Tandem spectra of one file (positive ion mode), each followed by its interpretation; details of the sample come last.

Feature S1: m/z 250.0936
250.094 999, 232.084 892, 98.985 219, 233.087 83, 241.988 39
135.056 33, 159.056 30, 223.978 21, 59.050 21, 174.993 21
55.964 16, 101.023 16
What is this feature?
Unassigned. Observed at 4.2 min.

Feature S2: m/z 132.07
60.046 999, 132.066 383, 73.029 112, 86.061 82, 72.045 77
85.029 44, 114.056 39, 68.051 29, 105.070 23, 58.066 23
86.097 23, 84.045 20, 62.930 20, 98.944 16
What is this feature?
Not annotated. Observed at 4.3 min.

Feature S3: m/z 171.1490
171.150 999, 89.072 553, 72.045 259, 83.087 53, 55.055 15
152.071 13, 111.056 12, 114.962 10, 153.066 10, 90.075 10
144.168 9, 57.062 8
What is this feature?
Fragments with one fitting formula: 89.072 C3H9N2O+, 83.087 C6H11+, 72.045 C3H6NO+. Observed at 4.3 min.

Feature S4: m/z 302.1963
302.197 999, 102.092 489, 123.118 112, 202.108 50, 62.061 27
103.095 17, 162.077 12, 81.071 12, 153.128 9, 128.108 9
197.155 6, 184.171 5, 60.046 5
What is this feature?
Fragments with one fitting formula: 123.118 C9H15+, 102.092 C5H12NO+. Observed at 4.4 min.

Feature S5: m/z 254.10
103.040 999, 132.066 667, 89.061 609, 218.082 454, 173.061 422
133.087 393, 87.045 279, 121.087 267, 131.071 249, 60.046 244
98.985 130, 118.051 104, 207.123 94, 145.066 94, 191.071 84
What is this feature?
Fragments with one fitting formula: 133.087 C6H13O3+, 132.066 C5H10NO3+, 131.071 C6H11O3+, 121.087 C5H13O3+, 118.051 C4H8NO3+, 103.040 C4H7O3+, 89.061 C4H9O2+, 87.045 C4H7O2+, 60.046 C2H6NO+. Commonly read as 133.087 (polyethylene glycol unit), 89.061 (polyethylene glycol unit), though other structures fit. Observed at 4.4 min.

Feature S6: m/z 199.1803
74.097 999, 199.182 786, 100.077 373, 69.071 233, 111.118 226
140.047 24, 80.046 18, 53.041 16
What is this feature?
Fragments with one fitting formula: 111.118 C8H15+, 100.077 C5H10NO+, 74.097 C4H12N+, 69.071 C5H9+. Observed at 4.4 min.

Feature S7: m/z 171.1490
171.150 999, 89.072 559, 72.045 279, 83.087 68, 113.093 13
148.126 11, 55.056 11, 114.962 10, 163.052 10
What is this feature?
Fragments with one fitting formula: 89.072 C3H9N2O+, 83.087 C6H11+, 72.045 C3H6NO+. Observed at 4.5 min.

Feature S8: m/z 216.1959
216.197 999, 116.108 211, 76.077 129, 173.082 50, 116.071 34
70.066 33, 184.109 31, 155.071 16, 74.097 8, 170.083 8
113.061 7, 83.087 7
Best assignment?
Fragments with one fitting formula: 116.108 C6H14NO+, 116.071 C5H10NO2+, 76.077 C3H10NO+, 70.066 C4H8N+. Commonly read as 70.066 (proline immonium), though other structures fit. Observed at 4.5 min.

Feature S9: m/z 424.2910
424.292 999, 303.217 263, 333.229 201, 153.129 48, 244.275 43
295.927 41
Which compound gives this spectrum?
Unassigned. Observed at 4.6 min.

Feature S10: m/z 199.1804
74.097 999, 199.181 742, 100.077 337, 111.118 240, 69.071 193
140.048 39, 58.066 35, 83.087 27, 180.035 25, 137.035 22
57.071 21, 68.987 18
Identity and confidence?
Fragments with one fitting formula: 111.118 C8H15+, 100.077 C5H10NO+, 74.097 C4H12N+, 69.071 C5H9+. Observed at 4.6 min.

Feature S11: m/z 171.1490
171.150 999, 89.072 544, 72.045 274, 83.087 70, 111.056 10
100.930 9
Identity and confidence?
Fragments with one fitting formula: 89.072 C3H9N2O+, 83.087 C6H11+, 72.045 C3H6NO+. Observed at 4.7 min.

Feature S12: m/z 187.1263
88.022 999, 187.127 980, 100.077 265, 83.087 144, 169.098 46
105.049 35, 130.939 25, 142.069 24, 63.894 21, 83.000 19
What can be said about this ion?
Fragments with one fitting formula: 83.087 C6H11+. Observed at 4.8 min.

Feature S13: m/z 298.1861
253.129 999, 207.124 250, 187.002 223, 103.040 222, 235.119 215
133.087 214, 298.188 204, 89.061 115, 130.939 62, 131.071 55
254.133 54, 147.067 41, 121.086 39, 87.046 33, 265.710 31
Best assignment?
Fragments with one fitting formula: 133.087 C6H13O3+, 89.061 C4H9O2+. Commonly read as 133.087 (polyethylene glycol unit), though other structures fit. Observed at 4.8 min.

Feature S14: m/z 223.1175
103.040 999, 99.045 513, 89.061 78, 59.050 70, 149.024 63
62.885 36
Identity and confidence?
Fragments with one fitting formula: 103.040 C4H7O3+, 89.061 C4H9O2+, 59.050 C3H7O+. Observed at 4.9 min.

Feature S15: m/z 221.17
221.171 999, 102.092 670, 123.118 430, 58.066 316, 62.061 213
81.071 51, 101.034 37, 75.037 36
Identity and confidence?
Fragments with one fitting formula: 102.092 C5H12NO+, 62.061 C2H8NO+, 58.066 C3H8N+. Observed at 4.9 min.

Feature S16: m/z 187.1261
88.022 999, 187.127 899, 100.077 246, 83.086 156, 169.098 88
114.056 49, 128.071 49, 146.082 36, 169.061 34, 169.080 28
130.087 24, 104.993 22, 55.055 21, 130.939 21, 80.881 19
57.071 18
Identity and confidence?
Fragments with one fitting formula: 83.086 C6H11+. Observed at 4.9 min.

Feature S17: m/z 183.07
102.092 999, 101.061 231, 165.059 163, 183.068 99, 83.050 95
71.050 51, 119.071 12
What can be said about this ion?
No confident match or formula. Observed at 5.0 min.

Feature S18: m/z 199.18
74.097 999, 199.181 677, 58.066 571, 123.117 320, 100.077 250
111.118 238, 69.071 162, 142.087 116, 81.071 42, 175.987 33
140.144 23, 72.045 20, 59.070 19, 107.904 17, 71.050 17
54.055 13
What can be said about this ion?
Fragments with one fitting formula: 123.117 C9H15+, 111.118 C8H15+, 100.077 C5H10NO+, 74.097 C4H12N+, 69.071 C5H9+. Observed at 5.0 min.

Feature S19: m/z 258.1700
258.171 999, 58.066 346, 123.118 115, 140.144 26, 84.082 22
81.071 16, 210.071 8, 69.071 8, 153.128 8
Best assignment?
Fragments with one fitting formula: 140.144 C9H18N+, 123.118 C9H15+, 84.082 C5H10N+. Observed at 5.0 min.

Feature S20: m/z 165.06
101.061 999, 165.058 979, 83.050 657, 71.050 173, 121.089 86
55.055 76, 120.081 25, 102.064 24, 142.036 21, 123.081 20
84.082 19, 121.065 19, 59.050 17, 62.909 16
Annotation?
Fragments with one fitting formula: 101.061 C5H9O2+, 71.050 C4H7O+, 55.055 C4H7+. Observed at 5.0 min.

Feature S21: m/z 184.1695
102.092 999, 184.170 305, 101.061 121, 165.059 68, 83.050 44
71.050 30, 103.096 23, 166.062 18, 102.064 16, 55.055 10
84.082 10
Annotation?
Fragments with one fitting formula: 102.092 C5H12NO+. Observed at 5.1 min.

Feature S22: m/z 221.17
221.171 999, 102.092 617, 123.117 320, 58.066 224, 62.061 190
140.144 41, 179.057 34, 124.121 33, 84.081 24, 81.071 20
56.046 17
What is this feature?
Fragments with one fitting formula: 102.092 C5H12NO+. Observed at 5.1 min.

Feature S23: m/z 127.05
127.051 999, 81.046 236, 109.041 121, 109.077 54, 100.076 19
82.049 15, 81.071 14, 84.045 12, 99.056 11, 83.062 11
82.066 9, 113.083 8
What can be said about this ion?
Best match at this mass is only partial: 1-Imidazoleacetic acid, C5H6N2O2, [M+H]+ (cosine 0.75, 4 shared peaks). Fragments with one fitting formula: 109.041 C5H5N2O+, 84.045 C4H6NO+, 81.046 C4H5N2+. Observed at 5.1 min.

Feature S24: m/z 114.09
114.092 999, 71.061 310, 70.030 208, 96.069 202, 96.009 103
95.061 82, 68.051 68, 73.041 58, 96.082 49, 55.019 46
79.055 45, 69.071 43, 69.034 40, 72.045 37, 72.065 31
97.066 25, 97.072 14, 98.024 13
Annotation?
Fragments with one fitting formula: 71.061 C3H7N2+, 68.051 C4H6N+. Observed at 5.1 min.

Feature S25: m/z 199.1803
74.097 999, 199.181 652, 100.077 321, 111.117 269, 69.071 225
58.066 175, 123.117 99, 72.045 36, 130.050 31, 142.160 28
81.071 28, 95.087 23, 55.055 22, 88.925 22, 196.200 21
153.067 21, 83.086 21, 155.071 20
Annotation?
Fragments with one fitting formula: 123.117 C9H15+, 111.117 C8H15+, 100.077 C5H10NO+, 74.097 C4H12N+, 69.071 C5H9+, 58.066 C3H8N+. Observed at 5.1 min.

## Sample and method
Organism: Caulobacter_sp
Acquired on: Q Exactive
Preparation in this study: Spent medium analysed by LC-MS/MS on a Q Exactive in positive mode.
Sample: treatment: bacterial isolate incubation in plant exudates; method: Q Exactive, positive mode, LC-MS/MS; material: spent medium; strain: URHA0033
Project: Avena isolates exudates uptake
